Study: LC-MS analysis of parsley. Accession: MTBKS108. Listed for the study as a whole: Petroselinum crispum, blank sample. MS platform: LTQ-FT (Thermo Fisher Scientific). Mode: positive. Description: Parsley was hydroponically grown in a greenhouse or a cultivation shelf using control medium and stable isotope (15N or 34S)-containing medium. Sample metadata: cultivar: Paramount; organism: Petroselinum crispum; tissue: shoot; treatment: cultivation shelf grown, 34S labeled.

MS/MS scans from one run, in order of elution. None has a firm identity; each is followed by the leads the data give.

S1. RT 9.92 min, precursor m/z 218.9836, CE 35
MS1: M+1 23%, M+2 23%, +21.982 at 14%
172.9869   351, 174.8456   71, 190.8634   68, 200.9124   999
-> Reads as inorganic or metal-containing ion. (p = 0.65)

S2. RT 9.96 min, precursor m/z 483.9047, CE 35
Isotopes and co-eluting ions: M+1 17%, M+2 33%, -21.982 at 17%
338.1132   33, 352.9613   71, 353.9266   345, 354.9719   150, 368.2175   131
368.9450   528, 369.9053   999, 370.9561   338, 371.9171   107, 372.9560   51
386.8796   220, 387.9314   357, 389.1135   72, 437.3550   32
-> Reads as inorganic or metal-containing ion. (p = 0.65)

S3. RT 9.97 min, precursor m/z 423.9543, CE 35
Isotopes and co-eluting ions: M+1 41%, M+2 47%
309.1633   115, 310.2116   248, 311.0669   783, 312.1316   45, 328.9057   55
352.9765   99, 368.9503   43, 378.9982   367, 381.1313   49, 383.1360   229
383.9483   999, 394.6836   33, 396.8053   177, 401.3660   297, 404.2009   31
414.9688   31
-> Reads as inorganic or metal-containing ion. A better scan would help confirm this. (p = 0.78)

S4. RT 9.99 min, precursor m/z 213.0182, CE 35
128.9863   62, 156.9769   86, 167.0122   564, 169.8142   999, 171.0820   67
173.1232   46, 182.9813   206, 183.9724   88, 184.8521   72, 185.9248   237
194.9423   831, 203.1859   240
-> Reads as inorganic or metal-containing ion. (p = 0.65)

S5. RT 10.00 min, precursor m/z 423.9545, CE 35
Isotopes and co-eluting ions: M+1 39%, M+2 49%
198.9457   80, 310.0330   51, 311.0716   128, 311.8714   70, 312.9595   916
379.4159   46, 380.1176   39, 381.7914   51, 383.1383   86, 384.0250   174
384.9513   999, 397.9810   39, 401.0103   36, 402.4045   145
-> Reads as inorganic or metal-containing ion. A better scan would help confirm this. (p = 0.78)

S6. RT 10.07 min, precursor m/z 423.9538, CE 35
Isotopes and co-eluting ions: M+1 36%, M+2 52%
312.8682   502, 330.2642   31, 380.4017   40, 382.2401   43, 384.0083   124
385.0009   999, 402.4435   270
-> Reads as inorganic or metal-containing ion. A better scan would help confirm this. (p = 0.78)

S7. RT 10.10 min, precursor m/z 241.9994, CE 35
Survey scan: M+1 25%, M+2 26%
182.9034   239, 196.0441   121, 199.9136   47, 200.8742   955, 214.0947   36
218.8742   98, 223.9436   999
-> Reads as inorganic or metal-containing ion. (p = 0.65)

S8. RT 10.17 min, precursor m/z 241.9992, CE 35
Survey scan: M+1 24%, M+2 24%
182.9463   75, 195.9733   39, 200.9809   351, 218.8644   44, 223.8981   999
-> Reads as inorganic or metal-containing ion. (p = 0.65)

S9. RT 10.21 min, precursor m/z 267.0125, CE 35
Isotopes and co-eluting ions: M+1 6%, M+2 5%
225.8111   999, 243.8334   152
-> Reads as inorganic or metal-containing ion. (p = 0.65)

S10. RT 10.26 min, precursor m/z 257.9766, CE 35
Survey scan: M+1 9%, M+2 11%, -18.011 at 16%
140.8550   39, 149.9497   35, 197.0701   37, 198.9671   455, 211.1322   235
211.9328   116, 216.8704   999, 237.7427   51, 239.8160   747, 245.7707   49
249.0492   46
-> Reads as inorganic or metal-containing ion. (p = 0.65)

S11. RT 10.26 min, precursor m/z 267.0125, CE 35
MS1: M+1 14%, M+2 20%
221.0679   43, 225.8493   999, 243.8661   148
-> Reads as inorganic or metal-containing ion. (p = 0.65)

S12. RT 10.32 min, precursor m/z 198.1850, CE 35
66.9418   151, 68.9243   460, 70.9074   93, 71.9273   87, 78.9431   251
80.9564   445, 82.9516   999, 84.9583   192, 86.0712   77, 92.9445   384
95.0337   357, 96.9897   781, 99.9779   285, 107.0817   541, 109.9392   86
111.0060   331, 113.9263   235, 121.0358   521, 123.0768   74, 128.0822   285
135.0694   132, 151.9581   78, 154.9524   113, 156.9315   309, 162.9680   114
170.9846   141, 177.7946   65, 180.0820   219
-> Ion formula probably C12H24NO+. Some main peaks are unassigned, so the spectrum may be mixed.

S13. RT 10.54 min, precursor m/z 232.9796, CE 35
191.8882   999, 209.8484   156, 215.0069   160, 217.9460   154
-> Reads as inorganic or metal-containing ion. A better scan would help confirm this. (p = 0.78)

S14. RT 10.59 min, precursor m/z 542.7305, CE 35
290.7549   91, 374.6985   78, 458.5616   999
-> Reads as inorganic or metal-containing ion. (p = 0.65)

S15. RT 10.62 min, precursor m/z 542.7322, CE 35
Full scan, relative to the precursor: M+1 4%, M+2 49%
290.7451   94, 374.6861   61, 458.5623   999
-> Reads as inorganic or metal-containing ion. A better scan would help confirm this. (p = 0.78)

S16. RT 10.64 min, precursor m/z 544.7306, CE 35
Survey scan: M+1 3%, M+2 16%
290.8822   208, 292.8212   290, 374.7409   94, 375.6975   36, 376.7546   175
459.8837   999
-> Reads as inorganic or metal-containing ion. (p = 0.65)

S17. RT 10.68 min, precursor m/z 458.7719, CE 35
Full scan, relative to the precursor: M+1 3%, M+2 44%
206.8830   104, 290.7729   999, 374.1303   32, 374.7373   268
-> Reads as inorganic or metal-containing ion. (p = 0.65)

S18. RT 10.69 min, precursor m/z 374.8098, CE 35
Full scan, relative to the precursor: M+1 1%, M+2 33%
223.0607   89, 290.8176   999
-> Reads as inorganic or metal-containing ion. (p = 0.65)

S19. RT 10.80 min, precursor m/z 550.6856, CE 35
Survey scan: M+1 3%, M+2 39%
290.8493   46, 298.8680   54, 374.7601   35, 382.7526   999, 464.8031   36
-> Reads as inorganic or metal-containing ion. (p = 0.65)
